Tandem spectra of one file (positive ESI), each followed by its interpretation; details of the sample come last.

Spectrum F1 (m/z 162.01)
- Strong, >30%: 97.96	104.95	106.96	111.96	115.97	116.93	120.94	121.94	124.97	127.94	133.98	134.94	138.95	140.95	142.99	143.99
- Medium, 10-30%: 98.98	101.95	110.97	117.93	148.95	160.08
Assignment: Likely inorganic or metal-containing ion. Estimated probability 0.65. Retention 151 s.

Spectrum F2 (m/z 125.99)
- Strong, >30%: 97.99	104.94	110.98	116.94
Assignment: Likely inorganic or metal-containing ion. Estimated probability 0.65. Retention 130 s.

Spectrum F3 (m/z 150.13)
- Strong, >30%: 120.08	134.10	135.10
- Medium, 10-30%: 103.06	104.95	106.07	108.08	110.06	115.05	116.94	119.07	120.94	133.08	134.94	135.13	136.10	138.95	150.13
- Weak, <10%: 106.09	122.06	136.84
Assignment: Best ion formula, uncertain: C10H16N+. Retention 160 s.

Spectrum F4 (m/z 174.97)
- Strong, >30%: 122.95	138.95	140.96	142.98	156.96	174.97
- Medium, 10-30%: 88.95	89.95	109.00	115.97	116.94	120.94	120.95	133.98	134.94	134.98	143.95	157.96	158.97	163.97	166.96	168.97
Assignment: Likely inorganic or metal-containing ion. Estimated probability 0.65. Retention 145 s.

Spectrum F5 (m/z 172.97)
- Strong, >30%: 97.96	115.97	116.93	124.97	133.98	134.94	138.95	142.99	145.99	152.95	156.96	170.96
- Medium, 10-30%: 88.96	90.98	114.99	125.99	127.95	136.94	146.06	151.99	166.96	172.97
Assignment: Likely inorganic or metal-containing ion. Estimated probability 0.65. Retention 138 s.

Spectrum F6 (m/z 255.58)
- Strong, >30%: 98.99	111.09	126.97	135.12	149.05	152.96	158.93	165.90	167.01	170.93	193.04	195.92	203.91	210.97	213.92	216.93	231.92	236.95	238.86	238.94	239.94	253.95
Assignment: Likely inorganic or metal-containing ion. Estimated probability 0.65. Retention 150 s.

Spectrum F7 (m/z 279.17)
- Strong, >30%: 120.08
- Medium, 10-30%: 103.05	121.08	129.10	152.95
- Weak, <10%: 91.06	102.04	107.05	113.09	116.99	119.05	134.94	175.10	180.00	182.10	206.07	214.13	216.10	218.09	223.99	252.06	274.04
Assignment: Likely formula C15H22N2O3 ([M+H]+, ion C15H23N2O3+). Estimated probability 0.82. Retention 181 s.

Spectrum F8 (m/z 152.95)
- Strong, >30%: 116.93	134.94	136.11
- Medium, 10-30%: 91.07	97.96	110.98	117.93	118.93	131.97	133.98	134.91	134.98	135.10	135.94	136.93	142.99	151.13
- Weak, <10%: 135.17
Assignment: Likely inorganic or metal-containing ion. Estimated probability 0.65. Retention 135 s.

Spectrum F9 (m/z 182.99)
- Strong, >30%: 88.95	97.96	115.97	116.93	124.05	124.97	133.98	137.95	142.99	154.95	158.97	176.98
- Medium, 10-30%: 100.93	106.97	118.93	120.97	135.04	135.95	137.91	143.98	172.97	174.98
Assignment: Likely inorganic or metal-containing ion. Estimated probability 0.65. Retention 126 s.

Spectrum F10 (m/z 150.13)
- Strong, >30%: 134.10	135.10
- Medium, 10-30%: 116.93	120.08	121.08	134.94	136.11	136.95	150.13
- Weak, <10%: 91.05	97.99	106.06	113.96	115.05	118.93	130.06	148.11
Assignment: Composition C10H16N+; not identified further. This scan alone may not settle the call. Estimated probability 0.94. Retention 200 s.

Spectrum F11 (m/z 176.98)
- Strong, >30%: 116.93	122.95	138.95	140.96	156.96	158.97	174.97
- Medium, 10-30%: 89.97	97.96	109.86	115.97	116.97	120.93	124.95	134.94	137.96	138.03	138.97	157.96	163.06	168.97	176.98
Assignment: Likely inorganic or metal-containing ion. Estimated probability 0.65. Retention 127 s.

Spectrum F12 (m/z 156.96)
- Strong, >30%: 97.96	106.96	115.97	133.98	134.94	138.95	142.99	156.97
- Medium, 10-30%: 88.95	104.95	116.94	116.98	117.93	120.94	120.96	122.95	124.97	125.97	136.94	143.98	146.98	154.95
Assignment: Likely inorganic or metal-containing ion. Estimated probability 0.65. Retention 134 s.

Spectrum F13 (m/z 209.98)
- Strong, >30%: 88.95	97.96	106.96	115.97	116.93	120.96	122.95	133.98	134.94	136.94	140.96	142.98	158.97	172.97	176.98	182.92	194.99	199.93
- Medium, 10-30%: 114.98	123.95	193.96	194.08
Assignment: Likely inorganic or metal-containing ion. Estimated probability 0.65. Retention 139 s.

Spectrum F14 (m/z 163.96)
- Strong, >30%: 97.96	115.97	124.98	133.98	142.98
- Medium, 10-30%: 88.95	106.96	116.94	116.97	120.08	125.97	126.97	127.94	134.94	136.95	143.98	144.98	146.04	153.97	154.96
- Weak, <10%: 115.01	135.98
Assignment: Likely inorganic or metal-containing ion. Estimated probability 0.80. Retention 137 s.

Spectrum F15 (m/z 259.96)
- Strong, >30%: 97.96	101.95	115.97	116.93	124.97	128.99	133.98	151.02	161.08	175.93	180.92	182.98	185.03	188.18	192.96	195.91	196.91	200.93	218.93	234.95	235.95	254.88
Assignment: Likely inorganic or metal-containing ion. Estimated probability 0.65. Retention 142 s.

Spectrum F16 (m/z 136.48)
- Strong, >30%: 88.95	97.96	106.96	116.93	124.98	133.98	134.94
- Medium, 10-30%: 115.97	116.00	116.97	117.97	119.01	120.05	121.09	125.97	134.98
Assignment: Likely inorganic or metal-containing ion. Estimated probability 0.80. Retention 135 s.

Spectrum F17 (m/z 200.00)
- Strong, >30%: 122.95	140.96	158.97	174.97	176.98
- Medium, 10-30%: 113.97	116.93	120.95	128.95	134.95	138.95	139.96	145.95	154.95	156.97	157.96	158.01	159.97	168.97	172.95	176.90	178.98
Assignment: Likely inorganic or metal-containing ion. Estimated probability 0.80. Retention 157 s.

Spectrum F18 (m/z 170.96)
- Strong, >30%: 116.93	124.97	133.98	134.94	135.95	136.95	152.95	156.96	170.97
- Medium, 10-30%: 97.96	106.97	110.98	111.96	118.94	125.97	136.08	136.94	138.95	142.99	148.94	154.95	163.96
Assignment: Likely inorganic or metal-containing ion. Estimated probability 0.65. Retention 124 s.

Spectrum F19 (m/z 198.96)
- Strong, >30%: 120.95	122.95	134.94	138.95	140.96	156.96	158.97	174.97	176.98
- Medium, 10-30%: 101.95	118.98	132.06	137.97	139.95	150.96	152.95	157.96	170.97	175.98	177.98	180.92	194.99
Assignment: Likely inorganic or metal-containing ion. Estimated probability 0.80. Retention 131 s.

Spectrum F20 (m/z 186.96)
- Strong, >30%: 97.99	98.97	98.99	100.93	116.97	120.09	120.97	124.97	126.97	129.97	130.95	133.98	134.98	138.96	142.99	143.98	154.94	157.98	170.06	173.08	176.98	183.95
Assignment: Likely inorganic or metal-containing ion. Estimated probability 0.65. Retention 146 s.

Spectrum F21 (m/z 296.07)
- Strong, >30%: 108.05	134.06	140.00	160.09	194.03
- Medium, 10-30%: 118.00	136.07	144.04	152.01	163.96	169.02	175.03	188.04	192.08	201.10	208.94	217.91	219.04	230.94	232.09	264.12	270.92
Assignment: Acetyl-sulfamethoxazole, CC(=O)Nc1ccc(S(=O)(=O)Nc2cc(C)on2)cc1; C12H13N3O4S, [M+H]+. No standard was run. Retention 223 s.

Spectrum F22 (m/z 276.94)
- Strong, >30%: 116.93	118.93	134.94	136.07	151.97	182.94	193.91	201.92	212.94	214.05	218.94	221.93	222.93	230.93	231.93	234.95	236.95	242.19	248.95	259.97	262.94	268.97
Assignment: Likely inorganic or metal-containing ion. Estimated probability 0.65. Retention 126 s.

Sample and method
Organism: Homo sapiens
Acquired on: maXis
Preparation in this study: Sputum extracted sequentially with ethyl acetate then methanol, dried, redissolved in methanol. Bruker maXis qTOF, water/acetonitrile gradient with 0.1% formic acid, positive mode data-dependent MS/MS.
This injection: extract: ethyl acetate then methanol; material: sputum; method: maXis qTOF, positive mode; clinical group: cystic fibrosis
Study: 4y longitudinal
